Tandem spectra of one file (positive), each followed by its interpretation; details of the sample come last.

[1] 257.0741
55.0548 1 C4H7+
57.0705 6 C4H9+
69.0706 1 C5H9+
71.0862 2 C5H11+
81.0703 3 C6H9+
85.1014 2 C6H13+
88.0764 4 C4H10NO+
95.0856 2 C7H11+
102.0916 4 C5H12NO+
124.0359 1
125.0714 2 C6H9N2O+
156.0262 2 C4H7NNaO4+
158.9569 1
170.0293 4
176.1095 1
188.0407 4
216.0349 4
227.0639 3 C7H12N2NaO5+ loss of CH2O
234.0455 6
239.0635 23 C8H12N2NaO5+ loss of H2O
257.0739 100 precursor
Call: Tentatively Ethylenediaminetriacetic acid, O=C(O)CNCCN(CC(=O)O)CC(=O)O (C8H14N2O6, [M+Na]+). Likely class: Carboxylic acids and derivatives. Another ion of the same compound would help confirm this. (p = 0.66). Retention time: 82 s.

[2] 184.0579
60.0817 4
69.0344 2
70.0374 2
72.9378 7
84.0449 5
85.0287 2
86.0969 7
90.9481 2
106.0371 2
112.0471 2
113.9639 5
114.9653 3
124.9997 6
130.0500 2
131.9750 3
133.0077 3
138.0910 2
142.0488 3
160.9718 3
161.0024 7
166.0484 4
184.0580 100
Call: Ion formula probably C6H11NNaO4+. This scan alone may not settle the call. Retention time: 82 s.

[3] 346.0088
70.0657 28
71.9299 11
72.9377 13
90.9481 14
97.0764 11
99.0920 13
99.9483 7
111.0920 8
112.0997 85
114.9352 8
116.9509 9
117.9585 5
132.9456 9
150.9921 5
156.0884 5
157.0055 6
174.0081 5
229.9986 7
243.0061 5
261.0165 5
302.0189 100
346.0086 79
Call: Likely iron adduct ion: FeC10H14N2O8+. (p = 0.67). Retention time: 81 s.

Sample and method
Organism or sample type: Homo sapiens
Study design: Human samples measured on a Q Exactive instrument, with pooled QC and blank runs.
Method: Q Exactive
Data set: data grenoble-08-06-2020-blabla
Keywords: chu
